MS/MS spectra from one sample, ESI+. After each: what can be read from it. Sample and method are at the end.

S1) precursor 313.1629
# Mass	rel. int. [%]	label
107.0495	100	C7H7O+
133.0648	69	C9H9O+
313.1617	25	precursor
151.0389	12	C8H7O3+
149.0597	7	C9H9O2+
191.1065	5	C12H15O2+
177.0909	4
105.0703	3
121.0650	3
237.0909	2
99.0444	2
181.0493	2
125.0597	2
95.0495	2
-> Likely formula C14H26O6 ([M+Na]+, ion C14H26NaO6+). Class: Fatty Acyls. This ion alone may not settle the call. (p = 0.89). Eluted at 2.9 min.

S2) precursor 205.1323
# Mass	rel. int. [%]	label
149.0960	100
205.1330	90	precursor
161.0961	67	C11H13O+ (loss of CH4N2)
178.1201	64
179.0702	47
147.0441	44
137.0961	41	C9H13O+ (loss of C3H4N2)
119.0856	39	C9H11+ (loss of C3H6N2O)
189.1273	39
147.0803	39	C10H11O+ (loss of C2H6N2)
164.0468	39
105.0702	36	C8H9+
145.1010	36	C11H13+ (loss of CH4N2O)
147.1165	36	C11H15+ (loss of CH2N2O)
-> Ion formula probably C12H17N2O+. The call may need more than this one scan. (p = 0.67). Eluted at 3.0 min.

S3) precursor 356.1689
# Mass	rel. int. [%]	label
356.1678	100	precursor
111.0807	13	C7H11O+
99.0445	11	C5H7O2+
125.0962	10
254.2112	8
109.0651	7	C7H9O+
107.0858	6	C8H11+
95.0860	6	C7H11+
97.0652	6	C6H9O+
95.0497	6	C6H7O+
123.0807	6
153.0908	6	C9H13O2+
165.0911	5	C10H13O2+
135.0804	5
-> Ion formula probably C15H27NNaO7+. This ion alone may not settle the call. (p = 0.74). Eluted at 3.1 min.

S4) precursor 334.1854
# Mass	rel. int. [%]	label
116.0709	100
129.0547	17	C6H9O3+
101.0601	16	C5H9O2+
181.0495	16	C9H9O4+
111.0443	14	C6H7O2+
147.0652	12	C6H11O4+
99.0445	11	C5H7O2+
244.1176	10	C11H18NO5+ (loss of C4H10O2)
137.0596	8	C8H9O2+
107.0859	7	C8H11+
117.0746	7
167.0704	6	C9H11O3+
109.0650	6	C7H9O+
125.0962	6
-> Ion formula probably C15H28NO7+. (p = 0.76). Eluted at 3.1 min.

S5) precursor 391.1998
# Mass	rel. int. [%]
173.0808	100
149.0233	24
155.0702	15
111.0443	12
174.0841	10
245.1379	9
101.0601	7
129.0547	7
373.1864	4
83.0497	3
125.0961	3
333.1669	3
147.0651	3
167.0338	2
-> Small ions: 129.0547 C6H9O3+, 111.0443 C6H7O2+, 101.0601 C5H9O2+. Eluted at 3.4 min.

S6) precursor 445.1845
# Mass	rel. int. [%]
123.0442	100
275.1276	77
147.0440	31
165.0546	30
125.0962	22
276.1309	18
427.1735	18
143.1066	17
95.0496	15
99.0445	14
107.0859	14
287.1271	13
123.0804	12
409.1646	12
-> Neutral losses: H2O to 427.1735, 2 H2O to 409.1646. Small ions: 143.1066 C8H15O2+, 123.0442 C7H7O2+, 107.0859 C8H11+, 99.0445 C5H7O2+, 95.0496 C6H7O+. Ranked ion formulas (unconfirmed): C18H30N4O7P+ (score 0.10, explains 100%). Eluted at 3.4 min.

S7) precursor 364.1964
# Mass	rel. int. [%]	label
201.1119	100	C10H17O4+
129.0546	57	C6H9O3+
147.0651	39	C6H11O4+
111.0443	38	C6H7O2+
101.0600	19	C5H9O2+
202.1152	14
183.1015	12	C10H15O3+
329.1589	8	C16H25O7+ (loss of H2O + NH3)
130.0579	4
148.0683	3
83.0496	3
112.0476	3
330.1622	2
311.1478	2
-> [M+NH4]+ of C16H26O8; best candidate, uncertain: 6-[4-(5-carboxypentanoyloxy)butoxy]-6-oxohexanoic acid, O=C(O)CCCCC(=O)OCCCCOC(=O)CCCCC(=O)O. Class: Carboxylic acids and derivatives. (p = 0.63). Eluted at 3.4 min.
Ranked candidates for C16H26O8 [M+NH4]+: 0.63 6-[4-(5-carboxypentanoyloxy)butoxy]-6-oxohexanoic acid, O=C(O)CCCCC(=O)OCCCCOC(=O)CCCCC(=O)O; 0.15 6-[3-(5-carboxypentanoyloxy)butoxy]-6-oxohexanoic acid, CC(CCOC(=O)CCCCC(=O)O)OC(=O)CCCCC(=O)O; 0.22 not listed

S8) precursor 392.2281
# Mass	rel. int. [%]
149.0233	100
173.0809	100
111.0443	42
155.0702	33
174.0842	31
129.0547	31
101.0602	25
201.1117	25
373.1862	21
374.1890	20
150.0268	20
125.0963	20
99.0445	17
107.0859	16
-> Small ions: 129.0547 C6H9O3+, 111.0443 C6H7O2+, 107.0859 C8H11+, 101.0602 C5H9O2+, 99.0445 C5H7O2+. Eluted at 3.4 min.

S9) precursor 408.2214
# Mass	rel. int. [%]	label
187.0965	100	C9H15O4+
185.1149	77
265.0810	50
373.1858	37	C18H29O8+ (loss of H2O + NH3)
111.0444	27	C6H7O2+
245.1420	22	C15H19NO2+•
125.0963	20
99.0445	19	C5H7O2+
101.0601	18	C5H9O2+
129.0547	18	C6H9O3+
173.0830	17	C11H11NO+•
123.0805	16
107.0857	16	C8H11+
109.0651	15	C7H9O+
-> Ion formula probably C18H34NO9+. A better scan would help confirm this. (p = 0.85). Eluted at 3.5 min.

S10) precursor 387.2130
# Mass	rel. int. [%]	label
89.0602	100	C4H9O2+
145.1223	49	C8H17O2+
167.0702	13	C9H11O3+
83.0861	11	C6H11+
243.0991	9	C8H20O6P+
137.0597	8	C8H9O2+
337.1068	8
101.0965	7	C6H13O+
125.0962	7
175.0966	7	C8H15O4+
111.0807	7	C7H11O+
143.0704	6	C7H11O3+
305.0804	5
146.1257	5
-> Likely formula C16H35O8P ([M+H]+, ion C16H36O8P+). (p = 0.78). Eluted at 3.5 min.
Ranked candidates for C16H35O8P [M+H]+: 0.34 bis[2-(2-butoxyethoxy)ethyl] hydrogen phosphate, CCCCOCCOCCOP(=O)(O)OCCOCCOCCCC; 0.66 not listed

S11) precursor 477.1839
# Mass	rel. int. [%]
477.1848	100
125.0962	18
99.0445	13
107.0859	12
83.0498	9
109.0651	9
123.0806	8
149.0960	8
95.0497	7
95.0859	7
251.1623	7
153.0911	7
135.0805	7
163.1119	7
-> Small ions: 163.1119 C11H15O+, 109.0651 C7H9O+, 107.0859 C8H11+, 99.0445 C5H7O2+, 95.0859 C7H11+, 95.0497 C6H7O+, 83.0498 C5H7O+. Ranked ion formulas (unconfirmed): C27H29N2O4S+ (score 0.16, explains 95%). Eluted at 3.5 min.

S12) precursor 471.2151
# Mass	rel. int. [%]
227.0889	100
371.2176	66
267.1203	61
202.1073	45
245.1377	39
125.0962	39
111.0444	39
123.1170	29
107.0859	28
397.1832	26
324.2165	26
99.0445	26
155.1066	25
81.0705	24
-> Small ions: 123.1170 C9H15+, 111.0444 C6H7O2+, 107.0859 C8H11+, 99.0445 C5H7O2+, 81.0705 C6H9+. Eluted at 3.7 min.

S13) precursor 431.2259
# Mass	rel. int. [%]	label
111.0443	100	C6H7O2+
187.0965	99	C9H15O4+
227.1275	95	C12H19O4+
125.0962	78
123.0806	60
245.1380	54	C12H21O5+
129.0547	48	C6H9O3+
169.0858	41	C9H13O3+
107.0859	41	C8H11+
189.1124	39	C9H17O4+
101.0601	37	C5H9O2+
83.0497	35	C5H7O+
97.1016	33	C7H13+
95.0860	32	C7H11+
-> Ion formula probably C21H35O9+. Eluted at 3.8 min.

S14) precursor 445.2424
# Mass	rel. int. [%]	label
173.0809	100	C8H13O4+
155.0702	59	C8H11O3+
111.0444	33	C6H7O2+
373.1854	28	C18H29O8+ (loss of C4H8O)
125.0962	22
109.1015	19	C8H13+
129.0547	18	C6H9O3+
101.0601	16	C5H9O2+
83.0497	14	C5H7O+
227.1274	13	C12H19O4+
99.0444	12	C5H7O2+
174.0842	11
173.1170	11	C9H17O3+
107.0859	11	C8H11+
-> Ion formula probably C22H37O9+. A better scan would help confirm this. (p = 0.79). Eluted at 3.8 min.

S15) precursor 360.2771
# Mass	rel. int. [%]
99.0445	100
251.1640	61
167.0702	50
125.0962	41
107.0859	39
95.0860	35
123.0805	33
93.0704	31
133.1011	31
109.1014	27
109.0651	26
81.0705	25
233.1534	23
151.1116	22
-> Small ions: 133.1011 C10H13+, 109.1014 C8H13+, 109.0651 C7H9O+, 107.0859 C8H11+, 99.0445 C5H7O2+, 95.0860 C7H11+, 93.0704 C7H9+, 81.0705 C6H9+. Eluted at 3.9 min.

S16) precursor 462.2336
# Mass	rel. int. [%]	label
116.0708	100	C5H10NO2+
201.1120	58	C10H17O4+
129.0547	43	C6H9O3+
111.0443	41	C6H7O2+
128.0707	39	C6H10NO2+
147.0651	25	C6H11O4+
328.1750	20	C16H26NO6+
101.0601	20	C5H9O2+
125.0962	19
183.1016	17	C10H15O3+
83.0497	14	C5H7O+
107.0858	12	C8H11+
200.1280	11	C10H18NO3+
244.1176	11	C11H18NO5+
-> Ion formula probably C21H36NO10+. (p = 0.82). Eluted at 3.9 min.

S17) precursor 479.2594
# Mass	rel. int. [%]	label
116.0708	100	C5H10NO2+
201.1120	73	C10H17O4+
137.0597	65	C8H9O2+
129.0547	44	C6H9O3+
128.0707	40	C6H10NO2+
111.0444	39	C6H7O2+
328.1755	33	C16H26NO6+
147.0668	26
125.0962	26
101.0601	23	C5H9O2+
183.1017	19	C10H15O3+
83.0497	19	C5H7O+
107.0858	18	C8H11+
109.0651	17	C7H9O+
-> Likely formula C21H35NO10 ([M+NH4]+, ion C21H39N2O10+). (p = 0.79). Eluted at 3.9 min.

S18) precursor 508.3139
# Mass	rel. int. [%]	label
201.1121	100	C10H17O4+
129.0547	63	C6H9O3+
147.0652	48	C6H11O4+
111.0444	47	C6H7O2+
101.0601	26	C5H9O2+
183.1017	18	C10H15O3+
329.1591	17
202.1154	13
401.2168	11
125.0963	6
83.0498	6	C5H7O+
130.0581	5
99.0446	4	C5H7O2+
107.0859	4	C8H11+
-> [M+NH4]+ of C24H42O10, probably O=C(CCCCC(=O)OCCCCOC(=O)CCCCC(=O)OCCCCO)OCCCCO. Class: Carboxylic acids and derivatives. (p = 0.76). Eluted at 4.1 min.
Ranked candidates for C24H42O10 [M+NH4]+: 0.76 O=C(CCCCC(=O)OCCCCOC(=O)CCCCC(=O)OCCCCO)OCCCCO; 0.24 not listed

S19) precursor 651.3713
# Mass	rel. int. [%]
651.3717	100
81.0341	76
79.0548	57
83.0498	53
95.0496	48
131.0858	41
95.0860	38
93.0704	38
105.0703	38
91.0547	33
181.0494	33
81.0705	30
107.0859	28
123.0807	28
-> Small ions: 131.0858 C10H11+, 107.0859 C8H11+, 105.0703 C8H9+, 95.0860 C7H11+, 95.0496 C6H7O+, 93.0704 C7H9+, 91.0547 C7H7+, 83.0498 C5H7O+, 81.0705 C6H9+, 81.0341 C5H5O+, 79.0548 C6H7+. Commonly read as 91.0547 (benzyl or tropylium), though other structures fit. Ranked ion formulas (unconfirmed): C35H55O11+ (score 0.19, explains 96%); C33H56NaO11+ (score 0.09, explains 96%). Eluted at 4.1 min.

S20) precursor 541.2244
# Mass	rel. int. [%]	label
541.2249	100	precursor
369.1517	31	C16H26NaO8+
395.1675	11	C18H28NaO8+
370.1552	6
173.0811	5	C8H13O4+
125.0963	3
107.0859	3	C8H11+
396.1711	3
99.0444	2	C5H7O2+
95.0860	2	C7H11+
143.1066	2	C8H15O2+
93.0703	2	C7H9+
127.1119	2	C8H15O+
109.0652	2	C7H9O+
-> Ion formula probably C24H38NaO12+. This ion alone may not settle the call. (p = 0.77). Eluted at 4.1 min.

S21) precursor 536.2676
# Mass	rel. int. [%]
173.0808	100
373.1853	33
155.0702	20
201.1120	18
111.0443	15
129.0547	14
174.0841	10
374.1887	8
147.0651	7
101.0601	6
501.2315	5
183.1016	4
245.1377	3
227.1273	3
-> Small ions: 129.0547 C6H9O3+, 111.0443 C6H7O2+, 101.0601 C5H9O2+. Eluted at 4.1 min.

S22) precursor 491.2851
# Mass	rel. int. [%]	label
201.1121	100	C10H17O4+
129.0547	78	C6H9O3+
147.0652	62	C6H11O4+
111.0444	59	C6H7O2+
101.0601	36	C5H9O2+
183.1016	21	C10H15O3+
335.1826	17
202.1154	13
227.1274	10	C12H19O4+
83.0497	9	C5H7O+
125.0962	9
245.1377	9	C12H21O5+
121.1013	7
189.1121	7	C9H17O4+
-> [M+H]+ of C24H42O10; best candidate, uncertain: O=C(CCCCC(=O)OCCCCOC(=O)CCCCC(=O)OCCCCO)OCCCCO. Class: Carboxylic acids and derivatives. (p = 0.69). Eluted at 4.1 min.
Ranked candidates for C24H42O10 [M+H]+: 0.69 O=C(CCCCC(=O)OCCCCOC(=O)CCCCC(=O)OCCCCO)OCCCCO; 0.31 not listed

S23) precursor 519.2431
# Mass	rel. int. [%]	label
173.0809	100	C8H13O4+
155.0702	25	C8H11O3+
373.1853	25	C18H29O8+
111.0443	19	C6H7O2+
129.0547	15	C6H9O3+
201.1120	15	C10H17O4+
174.0841	10
101.0601	9	C5H9O2+
147.0651	8	C6H11O4+
374.1885	6
83.0497	4	C5H7O+
183.1016	4	C10H15O3+
227.1274	4
125.0962	3
-> Likely formula C24H38O12 ([M+H]+, ion C24H39O12+). Class: Carboxylic acids and derivatives. (p = 0.74). Eluted at 4.1 min.

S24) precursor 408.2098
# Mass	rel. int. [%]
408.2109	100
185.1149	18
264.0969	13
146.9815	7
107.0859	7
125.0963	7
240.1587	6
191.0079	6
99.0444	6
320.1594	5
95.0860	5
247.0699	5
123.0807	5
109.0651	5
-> Small ions: 109.0651 C7H9O+, 107.0859 C8H11+, 99.0444 C5H7O2+, 95.0860 C7H11+. Eluted at 4.1 min.

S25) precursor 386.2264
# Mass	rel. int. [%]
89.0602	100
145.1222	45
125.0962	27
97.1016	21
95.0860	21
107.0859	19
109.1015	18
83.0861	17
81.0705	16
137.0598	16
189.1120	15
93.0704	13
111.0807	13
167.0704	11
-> Small ions: 111.0807 C7H11O+, 109.1015 C8H13+, 107.0859 C8H11+, 97.1016 C7H13+, 95.0860 C7H11+, 93.0704 C7H9+, 89.0602 C4H9O2+, 83.0861 C6H11+, 81.0705 C6H9+. Commonly read as 89.0602 (polyethylene glycol unit), though other structures fit. Eluted at 4.2 min.

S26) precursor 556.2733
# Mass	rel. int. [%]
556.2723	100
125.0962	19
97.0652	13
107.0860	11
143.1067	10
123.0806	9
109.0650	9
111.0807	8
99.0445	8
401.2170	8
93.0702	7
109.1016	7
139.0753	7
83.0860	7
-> Small ions: 143.1067 C8H15O2+, 111.0807 C7H11O+, 109.1016 C8H13+, 109.0650 C7H9O+, 107.0860 C8H11+, 99.0445 C5H7O2+, 97.0652 C6H9O+, 93.0702 C7H9+, 83.0860 C6H11+. Ranked ion formulas (unconfirmed): C27H42NO11+ (score 0.23, explains 100%). Eluted at 4.2 min.

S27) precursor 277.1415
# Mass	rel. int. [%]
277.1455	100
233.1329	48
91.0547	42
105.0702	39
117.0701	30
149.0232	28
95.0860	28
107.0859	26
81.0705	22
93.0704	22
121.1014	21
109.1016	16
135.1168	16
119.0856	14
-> Small ions: 135.1168 C10H15+, 119.0856 C9H11+, 109.1016 C8H13+, 107.0859 C8H11+, 105.0702 C8H9+, 95.0860 C7H11+, 93.0704 C7H9+, 91.0547 C7H7+, 81.0705 C6H9+. Commonly read as 91.0547 (benzyl or tropylium), though other structures fit. Eluted at 4.3 min.

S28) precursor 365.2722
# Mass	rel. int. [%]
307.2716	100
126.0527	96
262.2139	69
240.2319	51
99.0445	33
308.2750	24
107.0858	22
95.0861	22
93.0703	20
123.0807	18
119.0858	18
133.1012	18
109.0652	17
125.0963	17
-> Small ions: 133.1012 C10H13+, 119.0858 C9H11+, 109.0652 C7H9O+, 107.0858 C8H11+, 99.0445 C5H7O2+, 95.0861 C7H11+, 93.0703 C7H9+. Eluted at 4.3 min.

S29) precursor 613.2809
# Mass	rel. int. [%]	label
613.2816	100	precursor
441.2094	17	C20H34NaO9+
369.1516	15	C16H26NaO8+
467.2253	8	C22H36NaO9+
395.1674	7	C18H28NaO8+
125.0962	6
442.2115	5
173.0810	5	C8H13O4+
227.1274	4	C12H19O4+
107.0859	4	C8H11+
155.0703	3	C8H11O3+
370.1549	3
93.0704	3	C7H9+
123.0805	3
-> Likely formula C28H46O13 ([M+Na]+, ion C28H46NaO13+). Class: Carboxylic acids and derivatives. This ion alone may not settle the call. (p = 0.89). Eluted at 4.3 min.

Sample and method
Source given for the study: environmental samples
Mass spectrometer: Q-Exactive
Preparation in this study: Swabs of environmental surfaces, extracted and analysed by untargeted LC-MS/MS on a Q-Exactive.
Material: environmental swab
Setting: human habitat
Study: MS Human Habitat Group 2
